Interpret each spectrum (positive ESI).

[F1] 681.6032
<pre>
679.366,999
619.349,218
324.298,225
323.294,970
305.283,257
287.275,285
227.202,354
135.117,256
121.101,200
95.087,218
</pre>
Composition C42H81O6+; not identified further. This scan alone may not settle the call. Retention 6.7 min.

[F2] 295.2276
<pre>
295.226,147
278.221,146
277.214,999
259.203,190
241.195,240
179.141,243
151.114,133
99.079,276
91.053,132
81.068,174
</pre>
Composition C18H31O3+; not identified further. Retention 6.2 min.

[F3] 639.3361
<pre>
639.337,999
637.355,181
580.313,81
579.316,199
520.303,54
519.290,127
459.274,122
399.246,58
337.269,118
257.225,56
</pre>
Tentative composition C31H52NaO12+. This scan alone may not settle the call. Retention 6.6 min.

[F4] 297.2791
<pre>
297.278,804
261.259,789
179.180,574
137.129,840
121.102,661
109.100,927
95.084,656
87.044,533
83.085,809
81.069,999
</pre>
Composition C19H37O2+; not identified further. Retention 6.6 min.

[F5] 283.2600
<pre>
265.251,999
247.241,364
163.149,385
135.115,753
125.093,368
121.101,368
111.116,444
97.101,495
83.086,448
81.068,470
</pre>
Low-mass fragments fit 83.086 C6H11+. Formula: undetermined. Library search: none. Retention 7.3 min.

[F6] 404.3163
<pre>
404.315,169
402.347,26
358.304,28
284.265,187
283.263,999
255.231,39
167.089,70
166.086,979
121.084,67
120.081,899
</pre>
Tentatively Phe-C16:0, CCCCCCCCCCCCCCCC(=O)NC(Cc1ccccc1)C(=O)O or a related isomer (C25H41NO3, [M+H]+). Class: Carboxylic acids and derivatives. Retention 7.6 min.
Peak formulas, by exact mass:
m/z 404.315 precursor
m/z 283.263 C18H35O2+
m/z 166.086 C9H12NO2+
m/z 120.081 C8H10N+
Ranked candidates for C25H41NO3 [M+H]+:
0.62 Phe-C16:0, CCCCCCCCCCCCCCCC(=O)NC(Cc1ccccc1)C(=O)O
0.38 other

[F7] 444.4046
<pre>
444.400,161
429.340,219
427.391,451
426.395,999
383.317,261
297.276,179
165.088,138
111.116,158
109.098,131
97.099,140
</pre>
Composition C26H54NO4+; not identified further. Some main peaks are unassigned, so the spectrum may be mixed. Retention 7.9 min.

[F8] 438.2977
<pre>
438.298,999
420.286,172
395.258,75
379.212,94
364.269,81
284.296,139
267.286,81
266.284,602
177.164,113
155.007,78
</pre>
Probably LPE O-16:1, C21H44NO6P, as [M+H]+. Retention 6.1 min.
Peak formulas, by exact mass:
m/z 438.298 precursor
m/z 420.286 C21H43NO5P+
m/z 266.284 C18H36N+
m/z 177.164 C13H21+

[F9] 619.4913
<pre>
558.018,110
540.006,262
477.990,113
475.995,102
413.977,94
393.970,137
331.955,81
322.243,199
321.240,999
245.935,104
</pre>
Composition C36H68NaO6+; not identified further. Some main peaks are unassigned, so the spectrum may be mixed. Retention 6.7 min.

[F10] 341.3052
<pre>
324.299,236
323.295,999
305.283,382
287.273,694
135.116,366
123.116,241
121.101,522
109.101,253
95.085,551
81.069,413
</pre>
Likely formula C21H40O3 ([M+H]+, ion C21H41O3+). Retention 6.7 min.
Peak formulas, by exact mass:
m/z 305.283 C21H37O+
m/z 287.273 C21H35+
m/z 135.116 C10H15+
m/z 123.116 C9H15+
m/z 121.101 C9H13+
m/z 109.101 C8H13+
m/z 95.085 C7H11+
m/z 81.069 C6H9+
Ranked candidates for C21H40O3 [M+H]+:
0.27 henicosa-12,15-diene-1,2,4-triol, CCCCCC=CCC=CCCCCCCCC(O)CC(O)CO
0.05 henicosa-12,15-diene-1,2,3-triol, CCCCCC=CCC=CCCCCCCCCC(O)C(O)CO
0.68 other

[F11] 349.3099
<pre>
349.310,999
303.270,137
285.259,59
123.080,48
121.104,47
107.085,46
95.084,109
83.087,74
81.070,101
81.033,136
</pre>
Composition C23H41O2+; not identified further. This scan alone may not settle the call. Retention 7.6 min.

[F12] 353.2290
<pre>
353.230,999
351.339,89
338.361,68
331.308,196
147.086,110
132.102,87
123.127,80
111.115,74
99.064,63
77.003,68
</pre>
Low-mass fragments fit 132.102 C6H14NO2+. Formula: undetermined. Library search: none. Retention 7.3 min.

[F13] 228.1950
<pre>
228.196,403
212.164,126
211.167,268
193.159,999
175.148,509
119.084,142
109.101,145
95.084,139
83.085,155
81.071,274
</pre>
Likely formula C13H22O2 ([M+NH4]+, ion C13H26NO2+). This scan alone may not settle the call. Retention 4.6 min.
Peak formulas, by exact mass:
m/z 228.196 precursor
m/z 212.164 C12H22NO2+
m/z 193.159 C13H21O+
m/z 175.148 C13H19+
m/z 119.084 C9H11+
m/z 109.101 C8H13+
m/z 83.085 C6H11+

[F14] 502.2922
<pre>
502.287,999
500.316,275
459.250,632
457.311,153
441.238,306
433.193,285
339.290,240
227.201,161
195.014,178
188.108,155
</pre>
Tentative composition C23H46NNaO7P+. This scan alone may not settle the call. Retention 6.0 min.

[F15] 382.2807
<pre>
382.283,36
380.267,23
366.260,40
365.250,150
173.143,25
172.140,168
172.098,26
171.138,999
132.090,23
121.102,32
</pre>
Low-mass fragments fit 171.138 C10H19O2+. Candidate ion formulas, none certain: C18H40NO7+ 0.33. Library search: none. Retention 5.0 min.

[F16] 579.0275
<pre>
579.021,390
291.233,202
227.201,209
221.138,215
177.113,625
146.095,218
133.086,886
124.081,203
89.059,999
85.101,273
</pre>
Low-mass fragments fit 85.101 C6H13+. Formula: undetermined. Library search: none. Retention 6.2 min.

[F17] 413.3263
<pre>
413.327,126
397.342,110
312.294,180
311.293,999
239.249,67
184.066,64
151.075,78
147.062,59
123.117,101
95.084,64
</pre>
Tentative composition C24H45O5+. This ion alone may not settle the call. Retention 8.1 min.
Peak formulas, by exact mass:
m/z 413.327 precursor
m/z 311.293 C20H39O2+
m/z 151.075 C9H11O2+
m/z 123.117 C9H15+

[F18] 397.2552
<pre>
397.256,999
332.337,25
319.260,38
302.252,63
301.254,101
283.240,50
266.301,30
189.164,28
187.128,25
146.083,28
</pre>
Tentative composition C20H38NaO6+. This ion alone may not settle the call. Retention 7.2 min.

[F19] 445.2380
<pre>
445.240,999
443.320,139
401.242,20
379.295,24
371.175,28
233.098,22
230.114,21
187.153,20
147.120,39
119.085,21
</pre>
Low-mass fragments fit 119.085 C9H11+. Formula: undetermined. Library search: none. Retention 5.0 min.

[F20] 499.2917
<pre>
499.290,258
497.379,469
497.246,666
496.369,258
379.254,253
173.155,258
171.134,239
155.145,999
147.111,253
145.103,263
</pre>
Formula: undetermined. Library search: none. Retention 5.6 min.

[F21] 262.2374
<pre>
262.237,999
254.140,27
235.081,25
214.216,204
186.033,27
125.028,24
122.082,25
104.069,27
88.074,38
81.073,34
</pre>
Tentative composition C14H32NO3+. Retention 4.5 min.

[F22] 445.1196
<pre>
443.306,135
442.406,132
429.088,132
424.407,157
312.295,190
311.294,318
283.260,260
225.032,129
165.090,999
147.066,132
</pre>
Low-mass fragments fit 147.066 C7H7N4+. Formula: undetermined. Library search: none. Retention 8.2 min.

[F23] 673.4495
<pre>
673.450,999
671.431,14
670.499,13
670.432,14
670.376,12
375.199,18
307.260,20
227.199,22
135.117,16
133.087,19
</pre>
Tentative composition C36H65O11+. This scan alone may not settle the call. Retention 6.8 min.

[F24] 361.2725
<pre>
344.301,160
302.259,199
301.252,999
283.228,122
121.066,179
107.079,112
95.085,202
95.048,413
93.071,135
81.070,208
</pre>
Composition C23H37O3+; not identified further. This scan alone may not settle the call. Retention 7.2 min.

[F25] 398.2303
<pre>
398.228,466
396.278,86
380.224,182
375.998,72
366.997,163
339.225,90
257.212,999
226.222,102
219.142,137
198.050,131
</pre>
Tentative composition C17H37NO7P+. Retention 4.8 min.

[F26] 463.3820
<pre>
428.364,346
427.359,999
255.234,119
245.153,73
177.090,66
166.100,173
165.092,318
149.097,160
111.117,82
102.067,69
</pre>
Precursor loses 2 H2O to 427.359. Low-mass fragments fit 111.117 C8H15+. Formula: undetermined. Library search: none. Retention 7.5 min.

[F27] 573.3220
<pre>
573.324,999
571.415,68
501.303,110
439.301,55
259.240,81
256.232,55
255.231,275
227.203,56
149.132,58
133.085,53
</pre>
Low-mass fragments fit 149.132 C11H17+, 133.085 C6H13O3+. Formula: undetermined. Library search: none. Retention 6.8 min.

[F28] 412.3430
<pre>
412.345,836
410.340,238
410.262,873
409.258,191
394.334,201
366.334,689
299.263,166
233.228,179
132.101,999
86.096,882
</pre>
Low-mass fragments fit 86.096 C5H12N+. Formula: undetermined. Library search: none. Retention 6.8 min.

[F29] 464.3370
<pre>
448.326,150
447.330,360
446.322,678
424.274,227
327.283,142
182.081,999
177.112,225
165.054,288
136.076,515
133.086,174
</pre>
Likely formula C27H45NO5 ([M+H]+, ion C27H46NO5+). Class: Carboxylic acids and derivatives. Retention 6.1 min.
Peak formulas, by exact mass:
m/z 182.081 C9H12NO3+
m/z 165.054 C9H9O3+
m/z 136.076 C8H10NO+
Ranked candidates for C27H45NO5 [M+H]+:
0.11 CCCCCCCCCCCCCCCC(O)CC(=O)NC(Cc1ccc(O)cc1)C(=O)O (in silico)
0.08 CCCCCCCC(O)CCCCCCCCCC(=O)NC(Cc1ccc(O)cc1)C(=O)O (in silico)
0.81 other

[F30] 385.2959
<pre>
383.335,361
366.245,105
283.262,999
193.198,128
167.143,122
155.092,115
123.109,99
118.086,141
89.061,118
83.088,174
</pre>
Low-mass fragments fit 118.086 C5H12NO2+. Formula: undetermined. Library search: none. Retention 7.6 min.

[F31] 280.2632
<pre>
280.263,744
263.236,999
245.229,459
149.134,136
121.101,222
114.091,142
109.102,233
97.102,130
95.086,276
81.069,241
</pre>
Tentatively the lipid FA 18:2 amide (C18H33NO, [M+H]+). Retention 6.9 min.
Peak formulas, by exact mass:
m/z 280.263 precursor
m/z 263.236 C18H31O+
m/z 121.101 C9H13+
m/z 114.091 C6H12NO+
m/z 109.102 C8H13+
m/z 97.102 C7H13+
m/z 81.069 C6H9+

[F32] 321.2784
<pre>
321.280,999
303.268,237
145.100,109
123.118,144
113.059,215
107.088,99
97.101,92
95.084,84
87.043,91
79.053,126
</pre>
Composition C21H37O2+; not identified further. Retention 7.4 min.

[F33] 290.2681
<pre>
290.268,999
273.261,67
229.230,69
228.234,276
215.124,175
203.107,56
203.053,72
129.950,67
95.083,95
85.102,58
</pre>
Tentative composition C16H36NO3+. This scan alone may not settle the call. Retention 4.4 min.

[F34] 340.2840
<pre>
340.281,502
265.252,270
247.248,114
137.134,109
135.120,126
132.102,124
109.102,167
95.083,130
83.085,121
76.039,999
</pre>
Precursor loses C2H5NO2 to 265.252. Low-mass fragments fit 132.102 C6H14NO2+, 76.039 C2H6NO2+. Candidate ion formulas, none certain: C20H38NO3+ 0.28. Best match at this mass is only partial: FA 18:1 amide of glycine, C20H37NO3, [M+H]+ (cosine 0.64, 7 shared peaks). Retention 7.0 min.

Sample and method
Species: Homo sapiens
Instrument: maXis
Study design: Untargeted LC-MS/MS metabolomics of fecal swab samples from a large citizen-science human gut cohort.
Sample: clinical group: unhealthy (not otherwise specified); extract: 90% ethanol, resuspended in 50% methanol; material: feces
Study: AmericanGut3K dataset
Tags: Fecal
Accession: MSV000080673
